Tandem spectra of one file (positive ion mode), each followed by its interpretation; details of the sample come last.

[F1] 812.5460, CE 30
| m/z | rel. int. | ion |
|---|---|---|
| 92.102 | 43 |  |
| 92.107 | 17 |  |
| 184.073 | 100 | C5H15NO4P+ |
| 463.963 | 19 |  |
| 726.022 | 20 |  |
Assignment: Likely formula C44H78NO10P ([M+H]+, ion C44H79NO10P+). This scan alone may not settle the call. Eluted at 3.5 min.

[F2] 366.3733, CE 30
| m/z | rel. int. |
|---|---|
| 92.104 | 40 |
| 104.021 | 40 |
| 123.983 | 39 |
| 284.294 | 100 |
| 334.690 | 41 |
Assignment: Ion formula probably C24H48NO+. This scan alone may not settle the call. Much of the strong signal is not assigned to this ion. Eluted at 3.6 min.

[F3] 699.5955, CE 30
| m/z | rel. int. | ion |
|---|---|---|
| 52.898 | 8 |  |
| 57.071 | 29 | C4H9+ |
| 69.006 | 10 |  |
| 71.086 | 40 | C5H11+ |
| 73.029 | 15 | C3H5O2+ |
| 83.086 | 10 | C6H11+ |
| 85.102 | 22 | C6H13+ |
| 92.105 | 13 |  |
| 97.101 | 13 | C7H13+ |
| 97.875 | 10 |  |
| 105.001 | 100 | C3H5O2S+ |
| 124.147 | 10 |  |
| 166.078 | 10 |  |
| 304.374 | 10 |  |
| 328.321 | 12 |  |
| 523.850 | 11 |  |
Assignment: Likely formula C42H82O5S ([M+H]+, ion C42H83O5S+). This scan alone may not settle the call. Eluted at 3.4 min.
Structure candidates for C42H82O5S [M+H]+, most likely first: octadecyl 3-(3-octadecoxy-3-oxopropyl)sulfinylpropanoate, CCCCCCCCCCCCCCCCCCOC(=O)CCS(=O)CCC(=O)OCCCCCCCCCCCCCCCCCC 30%; CC(C)CCCCCCCCCCCCCCCOC(=O)CC[S+]([O-])CCC(=O)OCCCCCCCCCCCCCCCC(C)C (in silico) 3%; not listed 67%

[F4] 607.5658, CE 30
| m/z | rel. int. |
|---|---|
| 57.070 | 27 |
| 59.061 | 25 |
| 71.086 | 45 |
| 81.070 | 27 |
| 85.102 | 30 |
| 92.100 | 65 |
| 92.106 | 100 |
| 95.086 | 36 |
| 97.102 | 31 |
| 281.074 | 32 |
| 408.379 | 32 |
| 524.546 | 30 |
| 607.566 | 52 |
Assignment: Ion formula probably C39H75O4+. Much of the strong signal is not assigned to this ion. Eluted at 3.4 min.

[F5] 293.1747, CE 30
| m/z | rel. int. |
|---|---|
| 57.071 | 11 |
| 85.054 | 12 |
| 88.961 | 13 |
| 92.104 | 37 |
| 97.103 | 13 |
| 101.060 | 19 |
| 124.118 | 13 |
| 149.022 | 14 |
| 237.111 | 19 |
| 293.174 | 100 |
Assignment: Ion formula probably C17H25O4+. This scan alone may not settle the call. Eluted at 3.4 min.

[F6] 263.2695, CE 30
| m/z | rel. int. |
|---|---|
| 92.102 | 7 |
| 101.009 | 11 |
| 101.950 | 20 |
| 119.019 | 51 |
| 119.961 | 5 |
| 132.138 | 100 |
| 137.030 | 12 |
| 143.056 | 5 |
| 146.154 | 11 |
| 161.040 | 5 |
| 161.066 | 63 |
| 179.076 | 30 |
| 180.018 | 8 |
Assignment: Ion formula probably C14H35N2O2+. Much of the strong signal is not assigned to this ion. The spectrum may be mixed. Eluted at 3.5 min.

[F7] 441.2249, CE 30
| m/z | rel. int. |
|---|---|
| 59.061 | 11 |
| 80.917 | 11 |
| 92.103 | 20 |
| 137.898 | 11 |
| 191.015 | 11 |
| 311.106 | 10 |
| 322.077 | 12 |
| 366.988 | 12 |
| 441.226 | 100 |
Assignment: Composition C24H34NaO6+; not identified further. This ion alone may not settle the call. Eluted at 3.4 min.

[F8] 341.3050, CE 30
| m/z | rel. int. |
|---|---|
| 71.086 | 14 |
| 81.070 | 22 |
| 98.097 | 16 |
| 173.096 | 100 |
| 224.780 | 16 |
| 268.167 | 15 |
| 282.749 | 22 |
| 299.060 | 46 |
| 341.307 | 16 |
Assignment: Ion formula probably C21H41O3+. The spectrum may be mixed. Eluted at 3.4 min.

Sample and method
Organism or sample type: Homo sapiens
Instrument: Thermo Q Exactive Orbitrap
Method: lipidomics, positive mode
Material: cultured CD34+-derived reticulocytes
Extract: MeOH:MeCN:H2O (5:3:2)
Study: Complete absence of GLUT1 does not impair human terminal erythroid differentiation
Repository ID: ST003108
